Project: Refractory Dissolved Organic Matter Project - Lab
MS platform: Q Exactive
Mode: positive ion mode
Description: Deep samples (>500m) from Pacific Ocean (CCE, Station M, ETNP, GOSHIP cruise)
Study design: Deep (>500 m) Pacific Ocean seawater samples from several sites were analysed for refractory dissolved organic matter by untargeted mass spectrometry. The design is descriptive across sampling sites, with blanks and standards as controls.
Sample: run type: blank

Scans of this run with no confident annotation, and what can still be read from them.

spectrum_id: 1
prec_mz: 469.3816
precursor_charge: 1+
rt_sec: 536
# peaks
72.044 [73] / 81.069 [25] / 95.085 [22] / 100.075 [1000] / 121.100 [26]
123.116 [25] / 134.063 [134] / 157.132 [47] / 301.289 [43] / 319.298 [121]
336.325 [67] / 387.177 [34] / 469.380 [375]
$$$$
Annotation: Ranked ion formulas (unconfirmed): C27H53N2O2S+ 0.36. By mass alone: 100.075 C5H10NO+, 72.044 C3H6NO+.

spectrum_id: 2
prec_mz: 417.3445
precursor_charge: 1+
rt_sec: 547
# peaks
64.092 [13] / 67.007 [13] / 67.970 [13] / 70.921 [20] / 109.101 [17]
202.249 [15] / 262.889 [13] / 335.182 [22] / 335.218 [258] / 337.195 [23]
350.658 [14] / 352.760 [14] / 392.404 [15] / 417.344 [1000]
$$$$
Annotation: Ion formula C24H46N2NaO2+; adduct and structure open. Another ion of the same compound would help confirm this.

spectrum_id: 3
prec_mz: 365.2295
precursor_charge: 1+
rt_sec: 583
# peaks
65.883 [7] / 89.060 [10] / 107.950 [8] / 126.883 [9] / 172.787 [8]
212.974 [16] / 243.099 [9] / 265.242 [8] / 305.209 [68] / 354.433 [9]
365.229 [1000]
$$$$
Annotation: Tentative composition C19H34NaO5+.
Fragment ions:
- 305.209 C19H29O3+ (H5NaO2 lost)
- 365.229 precursor

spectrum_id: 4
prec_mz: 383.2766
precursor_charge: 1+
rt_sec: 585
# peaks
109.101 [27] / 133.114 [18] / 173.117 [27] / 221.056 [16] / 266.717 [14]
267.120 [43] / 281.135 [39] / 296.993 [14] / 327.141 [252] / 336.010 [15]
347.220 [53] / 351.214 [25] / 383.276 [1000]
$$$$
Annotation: By mass alone: 173.117 C9H17O3+, 109.101 C8H13+.

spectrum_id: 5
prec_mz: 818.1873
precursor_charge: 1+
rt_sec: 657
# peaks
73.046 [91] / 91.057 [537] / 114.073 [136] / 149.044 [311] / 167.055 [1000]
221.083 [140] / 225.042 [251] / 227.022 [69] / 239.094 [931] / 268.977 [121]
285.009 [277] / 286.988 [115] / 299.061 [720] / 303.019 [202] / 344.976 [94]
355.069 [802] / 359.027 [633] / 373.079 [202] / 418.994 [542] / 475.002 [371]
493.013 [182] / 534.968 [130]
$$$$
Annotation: Likely siloxane background ion.

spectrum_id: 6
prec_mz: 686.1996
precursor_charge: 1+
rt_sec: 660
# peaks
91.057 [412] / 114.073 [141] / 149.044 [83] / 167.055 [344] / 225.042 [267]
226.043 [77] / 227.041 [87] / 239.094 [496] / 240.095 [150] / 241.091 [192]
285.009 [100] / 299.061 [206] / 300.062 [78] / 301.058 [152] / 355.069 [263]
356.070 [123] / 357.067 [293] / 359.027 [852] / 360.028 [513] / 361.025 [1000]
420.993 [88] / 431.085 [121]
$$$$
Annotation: By mass alone: 149.044 C5H9O5+.

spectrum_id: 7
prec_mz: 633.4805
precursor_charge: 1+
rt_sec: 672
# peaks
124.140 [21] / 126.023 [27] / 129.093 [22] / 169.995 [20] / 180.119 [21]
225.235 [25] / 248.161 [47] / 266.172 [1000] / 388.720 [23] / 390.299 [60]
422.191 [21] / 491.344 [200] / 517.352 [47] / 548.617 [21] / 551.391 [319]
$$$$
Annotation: Tentative composition C35H66N2NaO6+. Another ion of the same compound would help confirm this.
Fragment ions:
- 248.161 C13H23NNaO2+
- 266.172 C13H25NNaO3+
- 390.299 C24H40NO3+
- 491.344 C26H48N2NaO5+

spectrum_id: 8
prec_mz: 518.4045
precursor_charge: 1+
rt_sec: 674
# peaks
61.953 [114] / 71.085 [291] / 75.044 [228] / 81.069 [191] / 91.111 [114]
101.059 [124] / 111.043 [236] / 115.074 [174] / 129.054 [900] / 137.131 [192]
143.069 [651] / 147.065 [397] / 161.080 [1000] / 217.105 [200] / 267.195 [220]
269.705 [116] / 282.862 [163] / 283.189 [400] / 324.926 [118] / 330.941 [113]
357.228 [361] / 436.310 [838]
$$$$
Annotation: Tentative composition C28H56NO7+.
Fragment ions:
- 71.085 C5H11+
- 75.044 C3H7O2+
- 81.069 C6H9+
- 101.059 C5H9O2+
- 111.043 C6H7O2+
- 115.074 C6H11O2+
- 129.054 C6H9O3+
- 137.131 C10H17+
- 143.069 C7H11O3+
- 147.065 C6H11O4+
- 161.080 C7H13O4+
- 267.195 C16H27O3+
- 283.189 C16H27O4+

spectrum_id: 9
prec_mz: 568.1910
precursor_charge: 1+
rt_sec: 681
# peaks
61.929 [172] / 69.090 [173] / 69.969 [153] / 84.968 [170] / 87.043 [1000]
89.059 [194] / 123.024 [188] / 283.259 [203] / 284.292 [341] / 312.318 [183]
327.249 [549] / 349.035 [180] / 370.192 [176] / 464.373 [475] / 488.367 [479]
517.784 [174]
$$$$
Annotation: By mass alone: 89.059 C4H9O2+, 87.043 C4H7O2+. Commonly read as 89.059 (polyethylene glycol unit), though other structures fit.

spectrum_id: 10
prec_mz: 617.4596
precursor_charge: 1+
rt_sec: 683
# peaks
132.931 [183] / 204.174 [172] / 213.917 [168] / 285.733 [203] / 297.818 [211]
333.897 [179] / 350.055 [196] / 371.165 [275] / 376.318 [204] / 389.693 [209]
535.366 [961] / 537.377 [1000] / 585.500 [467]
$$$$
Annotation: Ion formula C32H66NaO9+; adduct and structure open. Another ion of the same compound would help confirm this.

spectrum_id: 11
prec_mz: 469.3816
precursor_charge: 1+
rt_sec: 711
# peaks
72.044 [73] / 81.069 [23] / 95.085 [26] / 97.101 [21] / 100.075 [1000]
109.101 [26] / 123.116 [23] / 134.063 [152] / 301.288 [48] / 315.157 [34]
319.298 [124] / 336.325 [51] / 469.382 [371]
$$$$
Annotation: Ranked ion formulas (unconfirmed): C27H53N2O2S+ 0.89. The first would be C27H52N2O2S as [M+H]+. Under C27H53N2O2S+: assigned ions: 336.325 C22H42NO+, 319.298 C22H39O+, 301.288 C22H37+, 134.063 C5H12NOS+, 100.075 C5H10NO+, 72.044 C3H6NO+.

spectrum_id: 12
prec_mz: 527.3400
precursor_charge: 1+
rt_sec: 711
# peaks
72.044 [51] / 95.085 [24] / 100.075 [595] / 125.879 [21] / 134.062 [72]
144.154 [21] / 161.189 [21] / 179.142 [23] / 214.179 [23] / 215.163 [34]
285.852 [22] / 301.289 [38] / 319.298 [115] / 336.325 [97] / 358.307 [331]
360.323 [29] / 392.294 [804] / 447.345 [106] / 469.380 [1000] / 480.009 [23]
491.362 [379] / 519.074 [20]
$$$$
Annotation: Neutral losses: HCl to 491.362. By mass alone: 100.075 C5H10NO+, 72.044 C3H6NO+.

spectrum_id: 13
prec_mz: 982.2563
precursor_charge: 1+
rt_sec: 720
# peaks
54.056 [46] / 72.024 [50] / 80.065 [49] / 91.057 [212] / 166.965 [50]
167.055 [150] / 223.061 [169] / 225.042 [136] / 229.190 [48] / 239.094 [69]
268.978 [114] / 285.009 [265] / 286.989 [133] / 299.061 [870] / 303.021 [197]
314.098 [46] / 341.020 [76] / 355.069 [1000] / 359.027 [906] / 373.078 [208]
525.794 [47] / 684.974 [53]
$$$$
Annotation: Likely siloxane background ion.

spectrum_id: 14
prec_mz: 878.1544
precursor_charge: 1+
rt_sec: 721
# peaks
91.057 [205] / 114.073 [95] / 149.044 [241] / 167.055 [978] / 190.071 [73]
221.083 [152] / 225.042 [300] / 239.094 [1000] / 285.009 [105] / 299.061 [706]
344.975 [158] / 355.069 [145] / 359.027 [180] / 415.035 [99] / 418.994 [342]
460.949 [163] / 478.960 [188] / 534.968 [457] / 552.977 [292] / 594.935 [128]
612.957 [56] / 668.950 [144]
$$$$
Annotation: Likely siloxane background ion.

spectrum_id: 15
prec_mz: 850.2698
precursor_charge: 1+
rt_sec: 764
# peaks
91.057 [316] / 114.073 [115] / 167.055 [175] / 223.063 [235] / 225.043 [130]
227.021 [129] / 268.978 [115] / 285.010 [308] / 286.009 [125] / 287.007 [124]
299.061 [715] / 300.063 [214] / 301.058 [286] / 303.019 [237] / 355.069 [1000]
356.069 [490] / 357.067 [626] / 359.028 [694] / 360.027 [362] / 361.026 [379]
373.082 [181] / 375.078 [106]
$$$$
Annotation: Likely siloxane background ion.

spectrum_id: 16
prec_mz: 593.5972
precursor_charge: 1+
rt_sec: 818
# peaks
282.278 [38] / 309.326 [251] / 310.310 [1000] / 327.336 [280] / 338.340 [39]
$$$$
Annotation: [M+H]+ of C38H76N2O2; probably CCCCCCCCCCCCCCCCCC(=O)NCCNC(=O)CCCCCCCCCCCCCCCCC or a near isomer. Class: Fatty Acyls.
Fragment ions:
- 309.326 C20H41N2+
- 310.310 C20H40NO+
- 327.336 C20H43N2O+
Chance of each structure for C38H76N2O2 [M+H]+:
- CCCCCCCCCCCCCCCCCC(=O)NCCNC(=O)CCCCCCCCCCCCCCCCC (0.75)
- none of these (0.25)

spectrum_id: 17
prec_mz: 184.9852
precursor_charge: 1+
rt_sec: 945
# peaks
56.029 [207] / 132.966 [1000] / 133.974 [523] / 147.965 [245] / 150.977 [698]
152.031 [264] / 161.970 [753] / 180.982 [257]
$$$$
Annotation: Likely inorganic or metal-containing ion.
